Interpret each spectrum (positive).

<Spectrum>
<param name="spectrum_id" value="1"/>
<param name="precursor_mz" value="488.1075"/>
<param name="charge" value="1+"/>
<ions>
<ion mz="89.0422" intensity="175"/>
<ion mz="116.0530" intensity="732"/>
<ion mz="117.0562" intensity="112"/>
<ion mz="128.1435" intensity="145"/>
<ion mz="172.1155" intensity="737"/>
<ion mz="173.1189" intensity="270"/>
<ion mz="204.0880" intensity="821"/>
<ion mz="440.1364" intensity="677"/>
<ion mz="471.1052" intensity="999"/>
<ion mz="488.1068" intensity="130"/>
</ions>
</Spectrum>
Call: Small ions: 128.1435 C8H18N+. Candidate ion formulas, none certain: C16H26NO14S+ (77% of fragment height). Retention 6.1 min.

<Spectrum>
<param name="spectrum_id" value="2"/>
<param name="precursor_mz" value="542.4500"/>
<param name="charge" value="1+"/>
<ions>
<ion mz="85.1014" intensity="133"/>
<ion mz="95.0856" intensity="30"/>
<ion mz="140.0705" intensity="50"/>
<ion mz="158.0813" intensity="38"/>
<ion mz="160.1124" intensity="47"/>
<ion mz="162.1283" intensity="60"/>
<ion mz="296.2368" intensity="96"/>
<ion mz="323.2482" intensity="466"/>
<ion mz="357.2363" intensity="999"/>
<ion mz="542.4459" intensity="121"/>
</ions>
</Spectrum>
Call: Small ions: 162.1283 C11H16N+, 85.1014 C6H13+. Retention 6.2 min.

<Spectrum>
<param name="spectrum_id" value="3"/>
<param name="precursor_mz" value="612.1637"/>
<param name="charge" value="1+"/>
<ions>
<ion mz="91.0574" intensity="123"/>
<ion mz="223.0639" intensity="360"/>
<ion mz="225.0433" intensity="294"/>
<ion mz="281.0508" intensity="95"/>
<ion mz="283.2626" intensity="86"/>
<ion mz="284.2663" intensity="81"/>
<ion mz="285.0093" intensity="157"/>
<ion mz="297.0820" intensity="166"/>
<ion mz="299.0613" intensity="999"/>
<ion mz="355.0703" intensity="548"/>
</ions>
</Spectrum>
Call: Likely siloxane background ion. Retention 6.2 min.

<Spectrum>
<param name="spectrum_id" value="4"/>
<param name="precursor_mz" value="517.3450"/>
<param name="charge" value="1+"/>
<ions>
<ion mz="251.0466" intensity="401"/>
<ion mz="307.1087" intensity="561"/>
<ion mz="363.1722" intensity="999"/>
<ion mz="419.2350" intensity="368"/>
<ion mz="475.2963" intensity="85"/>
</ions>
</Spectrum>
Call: Best ion formula, uncertain: C31H50O4P+. Retention 6.3 min.
Fragment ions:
- 251.0466 C12H12O4P+
- 307.1087 C16H20O4P+
- 363.1722 C20H28O4P+
- 419.2350 C24H36O4P+ loss of C7H14
- 475.2963 C28H44O4P+ loss of C3H6
Candidates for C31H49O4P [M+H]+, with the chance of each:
- CC(C)OP(=O)(Oc1ccc(C(C)(C)C)cc1C(C)(C)C)Oc1ccc(C(C)(C)C)cc1C(C)(C)C (in silico) 0.12
- none of these 0.88

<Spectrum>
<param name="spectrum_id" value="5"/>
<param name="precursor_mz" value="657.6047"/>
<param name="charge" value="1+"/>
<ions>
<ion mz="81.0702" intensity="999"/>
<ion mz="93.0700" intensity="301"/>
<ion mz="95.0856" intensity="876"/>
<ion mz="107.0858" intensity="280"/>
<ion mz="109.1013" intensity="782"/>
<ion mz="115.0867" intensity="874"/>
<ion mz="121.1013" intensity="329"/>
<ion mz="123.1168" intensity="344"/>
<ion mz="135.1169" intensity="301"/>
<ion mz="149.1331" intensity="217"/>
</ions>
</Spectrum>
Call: Best ion formula, uncertain: C43H78NO3+. The selected precursor is its M+1 isotope peak. Retention 6.3 min.

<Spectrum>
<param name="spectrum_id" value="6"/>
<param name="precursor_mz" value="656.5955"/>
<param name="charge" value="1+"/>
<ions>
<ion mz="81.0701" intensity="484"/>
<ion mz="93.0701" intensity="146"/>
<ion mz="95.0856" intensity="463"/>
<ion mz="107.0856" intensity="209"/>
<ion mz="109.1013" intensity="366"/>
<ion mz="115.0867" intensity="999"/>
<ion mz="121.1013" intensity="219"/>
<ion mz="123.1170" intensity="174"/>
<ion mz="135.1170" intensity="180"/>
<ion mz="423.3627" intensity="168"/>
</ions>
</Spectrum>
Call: C43H78NO3+; most likely C43H74O3 as [M+NH4]+. No structure assigned. Retention 6.3 min.
Fragment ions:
- 81.0701 C6H9+
- 93.0701 C7H9+
- 95.0856 C7H11+
- 107.0856 C8H11+
- 109.1013 C8H13+
- 121.1013 C9H13+
- 123.1170 C9H15+
- 135.1170 C10H15+

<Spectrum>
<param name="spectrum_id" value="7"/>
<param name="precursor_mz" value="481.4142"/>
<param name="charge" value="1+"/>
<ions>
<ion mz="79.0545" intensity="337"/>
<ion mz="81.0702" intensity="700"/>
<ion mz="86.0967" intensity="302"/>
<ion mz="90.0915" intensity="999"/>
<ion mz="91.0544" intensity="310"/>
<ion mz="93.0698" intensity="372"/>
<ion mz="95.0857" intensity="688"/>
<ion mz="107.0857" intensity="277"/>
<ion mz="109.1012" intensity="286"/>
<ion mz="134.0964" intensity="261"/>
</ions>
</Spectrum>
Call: Small ions: 134.0964 C9H12N+, 109.1012 C8H13+, 107.0857 C8H11+, 95.0857 C7H11+, 93.0698 C7H9+, 91.0544 C7H7+, 90.0915 C4H12NO+, 86.0967 C5H12N+, 81.0702 C6H9+, 79.0545 C6H7+. Commonly read as 91.0544 (benzyl or tropylium), 86.0967 (leucine or isoleucine immonium), though other structures fit. Candidate ion formulas, none certain: C32H53N2O+ (100% of fragment height). Retention 6.3 min.

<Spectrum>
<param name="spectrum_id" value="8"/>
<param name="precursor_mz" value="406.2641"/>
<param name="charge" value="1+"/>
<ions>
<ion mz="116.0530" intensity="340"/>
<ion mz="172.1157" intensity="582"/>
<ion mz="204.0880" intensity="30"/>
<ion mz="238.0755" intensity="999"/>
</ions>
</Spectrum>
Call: No confident match or formula. Retention 6.4 min.

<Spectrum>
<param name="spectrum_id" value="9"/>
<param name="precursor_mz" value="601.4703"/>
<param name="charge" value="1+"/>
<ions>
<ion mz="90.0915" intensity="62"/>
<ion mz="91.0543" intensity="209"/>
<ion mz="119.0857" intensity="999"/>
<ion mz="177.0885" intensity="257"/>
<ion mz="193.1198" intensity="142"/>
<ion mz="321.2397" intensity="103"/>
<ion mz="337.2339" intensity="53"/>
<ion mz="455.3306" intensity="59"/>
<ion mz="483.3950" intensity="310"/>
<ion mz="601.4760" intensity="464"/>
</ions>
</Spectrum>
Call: Small ions: 119.0857 C9H11+, 91.0543 C7H7+, 90.0915 C4H12NO+. Commonly read as 91.0543 (benzyl or tropylium), though other structures fit. Retention 6.4 min.

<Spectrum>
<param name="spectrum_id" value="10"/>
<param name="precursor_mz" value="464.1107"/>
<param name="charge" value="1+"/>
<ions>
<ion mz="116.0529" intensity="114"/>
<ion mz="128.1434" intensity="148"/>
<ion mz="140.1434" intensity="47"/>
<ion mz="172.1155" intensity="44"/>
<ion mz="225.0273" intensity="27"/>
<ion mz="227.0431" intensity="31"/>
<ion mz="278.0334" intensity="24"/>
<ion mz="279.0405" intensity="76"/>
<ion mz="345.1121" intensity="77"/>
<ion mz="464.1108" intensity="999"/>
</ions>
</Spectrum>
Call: Small ions: 140.1434 C9H18N+, 128.1434 C8H18N+. Retention 6.4 min.

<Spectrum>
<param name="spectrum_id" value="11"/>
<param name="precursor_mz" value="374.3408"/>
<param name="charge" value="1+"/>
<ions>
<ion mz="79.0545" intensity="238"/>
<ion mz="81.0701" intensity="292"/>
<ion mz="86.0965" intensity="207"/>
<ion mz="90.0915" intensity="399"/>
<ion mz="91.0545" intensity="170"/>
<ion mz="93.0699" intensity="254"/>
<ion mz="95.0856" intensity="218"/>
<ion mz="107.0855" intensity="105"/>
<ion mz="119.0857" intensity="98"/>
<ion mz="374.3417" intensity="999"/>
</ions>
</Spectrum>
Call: Best ion formula, uncertain: C25H44NO+. Retention 6.5 min.
Fragment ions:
- 79.0545 C6H7+
- 81.0701 C6H9+
- 86.0965 C5H12N+
- 90.0915 C4H12NO+
- 91.0545 C7H7+
- 93.0699 C7H9+
- 95.0856 C7H11+
- 107.0855 C8H11+
- 119.0857 C9H11+
- 374.3417 C25H44NO+ (precursor)

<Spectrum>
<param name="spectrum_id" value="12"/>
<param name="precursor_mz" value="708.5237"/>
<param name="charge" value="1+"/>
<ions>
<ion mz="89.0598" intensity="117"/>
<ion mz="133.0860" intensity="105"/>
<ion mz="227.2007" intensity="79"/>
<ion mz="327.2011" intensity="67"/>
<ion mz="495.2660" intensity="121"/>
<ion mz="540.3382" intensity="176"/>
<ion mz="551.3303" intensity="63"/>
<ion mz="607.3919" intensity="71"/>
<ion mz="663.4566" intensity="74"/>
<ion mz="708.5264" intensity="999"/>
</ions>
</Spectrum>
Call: Small ions: 89.0598 C4H9O2+. Commonly read as 89.0598 (polyethylene glycol unit), though other structures fit. Candidate ion formulas, none certain: C37H74NO11+ (96% of fragment height). Retention 6.5 min.

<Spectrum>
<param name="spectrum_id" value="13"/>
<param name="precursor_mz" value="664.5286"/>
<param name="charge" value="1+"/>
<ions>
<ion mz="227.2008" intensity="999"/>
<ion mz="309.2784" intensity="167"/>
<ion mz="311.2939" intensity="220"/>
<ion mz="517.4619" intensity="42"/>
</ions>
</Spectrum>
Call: Candidate ion formulas, none certain: C36H75NO7P+ (87% of fragment height); C43H70NO4+ (87% of fragment height). The first would be C36H74NO7P as [M+H]+. Assuming C36H75NO7P+: peaks explained: 517.4619 C34H61O3+, 311.2939 C20H39O2+, 309.2784 C20H37O2+, 227.2008 C14H27O2+. Retention 6.5 min.

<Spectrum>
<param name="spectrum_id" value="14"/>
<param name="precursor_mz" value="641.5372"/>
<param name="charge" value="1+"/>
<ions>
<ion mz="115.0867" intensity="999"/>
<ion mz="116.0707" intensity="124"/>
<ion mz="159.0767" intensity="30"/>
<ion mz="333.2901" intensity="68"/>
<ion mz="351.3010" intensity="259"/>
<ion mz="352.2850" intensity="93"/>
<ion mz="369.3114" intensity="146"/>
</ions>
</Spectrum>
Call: Small ions: 116.0707 C5H10NO2+, 115.0867 C5H11N2O+. Candidate ion formulas, none certain: C39H69N4O3+ (95% of fragment height). Retention 6.6 min.

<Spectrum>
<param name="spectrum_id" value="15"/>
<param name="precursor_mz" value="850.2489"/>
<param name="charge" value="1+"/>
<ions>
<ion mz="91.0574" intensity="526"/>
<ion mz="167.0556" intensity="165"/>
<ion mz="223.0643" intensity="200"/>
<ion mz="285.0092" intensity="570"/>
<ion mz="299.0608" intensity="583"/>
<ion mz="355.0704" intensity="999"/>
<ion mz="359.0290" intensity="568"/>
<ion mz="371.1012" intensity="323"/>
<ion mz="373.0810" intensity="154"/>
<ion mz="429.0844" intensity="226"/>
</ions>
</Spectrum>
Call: Likely siloxane background ion. Retention 6.7 min.

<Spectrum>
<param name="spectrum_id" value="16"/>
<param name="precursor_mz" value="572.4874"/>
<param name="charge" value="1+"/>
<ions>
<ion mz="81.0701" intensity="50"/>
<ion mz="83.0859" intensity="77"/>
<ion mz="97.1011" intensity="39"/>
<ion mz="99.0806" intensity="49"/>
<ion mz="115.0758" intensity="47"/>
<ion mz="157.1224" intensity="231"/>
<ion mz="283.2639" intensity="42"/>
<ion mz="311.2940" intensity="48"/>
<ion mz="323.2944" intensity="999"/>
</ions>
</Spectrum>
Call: C33H66NO6+; most likely C33H62O6 as [M+NH4]+. No structure assigned. Retention 6.8 min.
Fragment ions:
- 81.0701 C6H9+
- 83.0859 C6H11+
- 99.0806 C6H11O+
- 115.0758 C6H11O2+
- 157.1224 C9H17O2+
- 283.2639 C18H35O2+
- 311.2940 C20H39O2+
- 323.2944 C21H39O2+

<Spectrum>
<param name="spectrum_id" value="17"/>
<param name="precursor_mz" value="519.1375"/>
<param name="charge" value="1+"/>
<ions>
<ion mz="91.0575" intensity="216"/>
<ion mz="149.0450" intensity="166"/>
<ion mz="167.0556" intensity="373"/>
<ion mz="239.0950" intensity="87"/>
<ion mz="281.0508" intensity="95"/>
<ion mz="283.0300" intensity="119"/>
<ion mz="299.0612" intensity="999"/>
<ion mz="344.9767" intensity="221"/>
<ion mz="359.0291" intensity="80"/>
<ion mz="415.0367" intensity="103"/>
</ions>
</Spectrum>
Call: Likely siloxane background ion. Retention 6.8 min.

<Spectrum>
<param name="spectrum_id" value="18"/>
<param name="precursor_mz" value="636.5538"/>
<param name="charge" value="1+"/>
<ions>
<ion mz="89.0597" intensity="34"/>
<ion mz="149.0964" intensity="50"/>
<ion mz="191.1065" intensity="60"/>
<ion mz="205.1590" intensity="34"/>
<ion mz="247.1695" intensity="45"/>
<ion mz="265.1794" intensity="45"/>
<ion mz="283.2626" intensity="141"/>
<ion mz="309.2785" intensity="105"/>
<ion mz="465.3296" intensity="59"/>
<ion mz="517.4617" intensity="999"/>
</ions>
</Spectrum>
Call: C39H74NO5+; most likely C39H70O5 as [M+NH4]+. No structure assigned. Retention 6.9 min.
Fragment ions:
- 149.0964 C10H13O+
- 191.1065 C12H15O2+
- 247.1695 C16H23O2+
- 265.1794 C16H25O3+
- 283.2626 C18H35O2+
- 309.2785 C20H37O2+
- 517.4617 C34H61O3+

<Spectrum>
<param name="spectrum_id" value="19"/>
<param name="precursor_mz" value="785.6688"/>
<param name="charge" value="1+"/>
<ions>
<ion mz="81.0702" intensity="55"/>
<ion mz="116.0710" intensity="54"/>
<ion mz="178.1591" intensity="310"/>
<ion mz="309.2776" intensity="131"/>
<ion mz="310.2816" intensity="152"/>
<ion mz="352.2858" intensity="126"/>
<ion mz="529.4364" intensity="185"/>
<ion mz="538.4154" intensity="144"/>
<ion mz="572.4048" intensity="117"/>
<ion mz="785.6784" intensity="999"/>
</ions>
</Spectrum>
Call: Small ions: 116.0710 C5H10NO2+, 81.0702 C6H9+. Retention 7.0 min.

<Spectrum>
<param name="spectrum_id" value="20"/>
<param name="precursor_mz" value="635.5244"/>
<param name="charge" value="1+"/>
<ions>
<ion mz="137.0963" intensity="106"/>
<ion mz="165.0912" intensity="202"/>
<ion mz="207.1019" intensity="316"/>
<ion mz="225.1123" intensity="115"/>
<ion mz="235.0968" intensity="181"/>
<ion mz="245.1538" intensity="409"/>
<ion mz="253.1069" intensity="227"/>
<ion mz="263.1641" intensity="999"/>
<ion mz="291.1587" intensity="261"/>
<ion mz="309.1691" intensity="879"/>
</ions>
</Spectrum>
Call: C39H71O6+; most likely C39H70O6 as [M+H]+. No structure assigned. Retention 7.0 min.
Fragment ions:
- 137.0963 C9H13O+
- 165.0912 C10H13O2+
- 207.1019 C12H15O3+
- 225.1123 C12H17O4+
- 235.0968 C13H15O4+
- 245.1538 C16H21O2+
- 253.1069 C13H17O5+
- 263.1641 C16H23O3+
- 291.1587 C17H23O4+
- 309.1691 C17H25O5+

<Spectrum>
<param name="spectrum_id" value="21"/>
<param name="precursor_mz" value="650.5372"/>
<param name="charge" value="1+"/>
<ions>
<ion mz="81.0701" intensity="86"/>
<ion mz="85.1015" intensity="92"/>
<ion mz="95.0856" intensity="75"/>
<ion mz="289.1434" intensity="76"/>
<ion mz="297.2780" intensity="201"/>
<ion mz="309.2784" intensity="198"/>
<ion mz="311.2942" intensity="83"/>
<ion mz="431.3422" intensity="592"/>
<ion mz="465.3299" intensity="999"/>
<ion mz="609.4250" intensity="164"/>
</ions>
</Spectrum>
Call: Small ions: 95.0856 C7H11+, 85.1015 C6H13+, 81.0701 C6H9+. Retention 7.1 min.

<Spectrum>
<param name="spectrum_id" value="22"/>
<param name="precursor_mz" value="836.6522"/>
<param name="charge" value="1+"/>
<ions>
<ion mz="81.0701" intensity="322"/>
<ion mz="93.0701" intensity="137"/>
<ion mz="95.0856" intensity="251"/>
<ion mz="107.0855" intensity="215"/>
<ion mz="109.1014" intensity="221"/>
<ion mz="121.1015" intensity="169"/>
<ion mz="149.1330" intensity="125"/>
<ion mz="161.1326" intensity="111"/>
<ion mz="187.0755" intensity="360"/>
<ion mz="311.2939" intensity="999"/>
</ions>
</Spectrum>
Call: Small ions: 161.1326 C12H17+, 149.1330 C11H17+, 121.1015 C9H13+, 109.1014 C8H13+, 107.0855 C8H11+, 95.0856 C7H11+, 93.0701 C7H9+, 81.0701 C6H9+. Retention 7.1 min.

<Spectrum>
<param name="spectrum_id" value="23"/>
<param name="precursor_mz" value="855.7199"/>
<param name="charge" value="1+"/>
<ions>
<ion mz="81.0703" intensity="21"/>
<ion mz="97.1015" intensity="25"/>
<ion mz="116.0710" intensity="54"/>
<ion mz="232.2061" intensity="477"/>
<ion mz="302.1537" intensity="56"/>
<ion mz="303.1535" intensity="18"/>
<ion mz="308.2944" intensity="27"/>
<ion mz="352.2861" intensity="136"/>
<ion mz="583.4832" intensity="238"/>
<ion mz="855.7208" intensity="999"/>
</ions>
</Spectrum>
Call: Small ions: 116.0710 C5H10NO2+, 97.1015 C7H13+. Retention 7.2 min.

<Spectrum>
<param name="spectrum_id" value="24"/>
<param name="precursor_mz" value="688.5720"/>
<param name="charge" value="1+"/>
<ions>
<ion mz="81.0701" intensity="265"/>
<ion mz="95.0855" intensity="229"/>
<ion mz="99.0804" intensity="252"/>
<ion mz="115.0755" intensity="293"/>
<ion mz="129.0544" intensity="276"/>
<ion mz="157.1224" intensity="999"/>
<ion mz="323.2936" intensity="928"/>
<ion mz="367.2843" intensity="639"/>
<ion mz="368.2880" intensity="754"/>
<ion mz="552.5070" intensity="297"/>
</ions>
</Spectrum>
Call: Small ions: 95.0855 C7H11+, 81.0701 C6H9+. Retention 7.3 min.

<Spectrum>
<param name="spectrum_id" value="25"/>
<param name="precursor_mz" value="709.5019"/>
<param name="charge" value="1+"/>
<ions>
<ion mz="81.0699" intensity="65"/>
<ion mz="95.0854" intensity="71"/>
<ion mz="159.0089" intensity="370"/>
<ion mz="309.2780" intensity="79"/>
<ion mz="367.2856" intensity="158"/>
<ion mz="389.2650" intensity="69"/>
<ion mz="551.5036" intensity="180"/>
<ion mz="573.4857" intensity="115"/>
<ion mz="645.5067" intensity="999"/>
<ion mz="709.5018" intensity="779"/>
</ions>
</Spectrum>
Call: Small ions: 95.0854 C7H11+, 81.0699 C6H9+. Retention 7.3 min.

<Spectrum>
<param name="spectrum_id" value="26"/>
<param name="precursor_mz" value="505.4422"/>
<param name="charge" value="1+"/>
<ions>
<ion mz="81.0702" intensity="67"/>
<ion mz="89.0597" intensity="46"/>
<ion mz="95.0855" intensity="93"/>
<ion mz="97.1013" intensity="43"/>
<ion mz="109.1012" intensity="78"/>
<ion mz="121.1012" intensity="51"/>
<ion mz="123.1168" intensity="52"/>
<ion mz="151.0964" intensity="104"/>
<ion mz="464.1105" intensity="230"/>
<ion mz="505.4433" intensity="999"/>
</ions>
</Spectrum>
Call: Small ions: 123.1168 C9H15+, 121.1012 C9H13+, 109.1012 C8H13+, 97.1013 C7H13+, 95.0855 C7H11+, 89.0597 C4H9O2+, 81.0702 C6H9+. Commonly read as 89.0597 (polyethylene glycol unit), though other structures fit. Retention 7.3 min.

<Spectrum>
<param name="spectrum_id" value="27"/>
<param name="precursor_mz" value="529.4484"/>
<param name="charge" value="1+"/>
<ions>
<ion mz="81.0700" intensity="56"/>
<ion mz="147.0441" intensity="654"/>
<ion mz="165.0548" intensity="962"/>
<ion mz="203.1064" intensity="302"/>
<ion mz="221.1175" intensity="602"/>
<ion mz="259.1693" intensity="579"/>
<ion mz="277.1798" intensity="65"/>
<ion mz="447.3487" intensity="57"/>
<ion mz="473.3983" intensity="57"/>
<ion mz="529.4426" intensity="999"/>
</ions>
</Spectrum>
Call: Small ions: 81.0700 C6H9+. Retention 7.3 min.

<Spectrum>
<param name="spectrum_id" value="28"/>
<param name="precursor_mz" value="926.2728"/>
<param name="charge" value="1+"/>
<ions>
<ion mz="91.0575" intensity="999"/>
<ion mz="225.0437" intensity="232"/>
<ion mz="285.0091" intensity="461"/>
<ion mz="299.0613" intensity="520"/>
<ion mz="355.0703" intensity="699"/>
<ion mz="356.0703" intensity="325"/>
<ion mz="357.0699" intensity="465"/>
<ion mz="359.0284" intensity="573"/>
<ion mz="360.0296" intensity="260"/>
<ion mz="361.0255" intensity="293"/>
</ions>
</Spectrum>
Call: Likely siloxane background ion. Retention 7.3 min.

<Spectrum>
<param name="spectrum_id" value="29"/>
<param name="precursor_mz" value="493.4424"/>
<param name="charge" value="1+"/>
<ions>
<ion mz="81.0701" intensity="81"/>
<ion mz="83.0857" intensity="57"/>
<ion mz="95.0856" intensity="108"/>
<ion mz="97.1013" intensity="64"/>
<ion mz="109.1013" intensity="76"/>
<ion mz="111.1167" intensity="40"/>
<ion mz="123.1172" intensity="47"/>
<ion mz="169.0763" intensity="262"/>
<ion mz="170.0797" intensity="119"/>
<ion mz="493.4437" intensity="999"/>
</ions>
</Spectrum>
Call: Small ions: 123.1172 C9H15+, 111.1167 C8H15+, 109.1013 C8H13+, 97.1013 C7H13+, 95.0856 C7H11+, 83.0857 C6H11+, 81.0701 C6H9+. Retention 7.4 min.

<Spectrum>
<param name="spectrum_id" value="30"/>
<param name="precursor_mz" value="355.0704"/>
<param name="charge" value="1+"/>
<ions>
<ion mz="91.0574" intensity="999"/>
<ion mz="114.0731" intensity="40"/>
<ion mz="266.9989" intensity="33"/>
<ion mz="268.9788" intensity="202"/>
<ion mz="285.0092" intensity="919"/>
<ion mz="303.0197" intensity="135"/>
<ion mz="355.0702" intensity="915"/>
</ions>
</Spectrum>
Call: Likely siloxane background ion. Retention 7.5 min.

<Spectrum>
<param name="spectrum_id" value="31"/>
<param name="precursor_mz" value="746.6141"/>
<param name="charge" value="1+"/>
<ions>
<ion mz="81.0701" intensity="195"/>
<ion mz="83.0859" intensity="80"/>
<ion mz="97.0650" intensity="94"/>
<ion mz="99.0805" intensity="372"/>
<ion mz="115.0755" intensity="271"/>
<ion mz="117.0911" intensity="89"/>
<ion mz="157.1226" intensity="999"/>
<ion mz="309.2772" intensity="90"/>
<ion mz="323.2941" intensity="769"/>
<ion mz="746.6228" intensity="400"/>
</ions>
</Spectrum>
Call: Candidate ion formulas, none certain: C42H84NO9+ (81% of fragment height). The first would be C42H83NO9 as [M+H]+. Assuming C42H84NO9+: peaks explained: 323.2941 C21H39O2+, 157.1226 C9H17O2+, 117.0911 C6H13O2+, 115.0755 C6H11O2+, 99.0805 C6H11O+, 97.0650 C6H9O+, 83.0859 C6H11+, 81.0701 C6H9+. Retention 7.5 min.

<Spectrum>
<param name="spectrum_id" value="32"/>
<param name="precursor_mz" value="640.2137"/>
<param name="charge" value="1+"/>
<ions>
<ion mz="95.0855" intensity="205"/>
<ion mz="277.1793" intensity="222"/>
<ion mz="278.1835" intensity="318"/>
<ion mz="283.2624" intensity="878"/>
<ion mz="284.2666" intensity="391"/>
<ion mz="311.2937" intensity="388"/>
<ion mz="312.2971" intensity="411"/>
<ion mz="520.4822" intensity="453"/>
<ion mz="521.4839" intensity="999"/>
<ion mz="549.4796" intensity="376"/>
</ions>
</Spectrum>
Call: Small ions: 95.0855 C7H11+. Retention 7.5 min.

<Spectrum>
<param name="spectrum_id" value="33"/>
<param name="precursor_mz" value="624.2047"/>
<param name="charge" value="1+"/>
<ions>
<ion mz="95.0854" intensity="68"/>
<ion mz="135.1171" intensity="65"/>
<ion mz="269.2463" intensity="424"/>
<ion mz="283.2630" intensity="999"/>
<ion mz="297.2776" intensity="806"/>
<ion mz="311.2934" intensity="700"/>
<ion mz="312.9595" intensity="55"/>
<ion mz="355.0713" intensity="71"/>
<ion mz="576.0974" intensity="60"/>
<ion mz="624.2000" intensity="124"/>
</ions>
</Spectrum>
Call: Small ions: 135.1171 C10H15+, 95.0854 C7H11+. Candidate ion formulas, none certain: C25H39NO15P+ (90% of fragment height). Retention 7.5 min.

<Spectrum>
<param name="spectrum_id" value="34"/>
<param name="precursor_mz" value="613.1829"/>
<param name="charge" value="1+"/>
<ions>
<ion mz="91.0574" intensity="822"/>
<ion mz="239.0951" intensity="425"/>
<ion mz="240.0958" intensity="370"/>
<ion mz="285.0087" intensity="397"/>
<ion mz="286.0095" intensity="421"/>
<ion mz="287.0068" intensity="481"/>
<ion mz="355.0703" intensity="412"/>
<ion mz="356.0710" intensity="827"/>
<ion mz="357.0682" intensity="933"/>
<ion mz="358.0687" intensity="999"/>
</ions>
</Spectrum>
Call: Unknown. Retention 7.5 min.

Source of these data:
Source: Amycolatopsis
MS platform: Q-Exactive
Study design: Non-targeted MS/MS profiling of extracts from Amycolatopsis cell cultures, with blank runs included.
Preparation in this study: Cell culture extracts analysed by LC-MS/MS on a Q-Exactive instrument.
Material: cell culture extract
Method: Q-Exactive LC-MS/MS
Title: Amycolatopsis Extracts
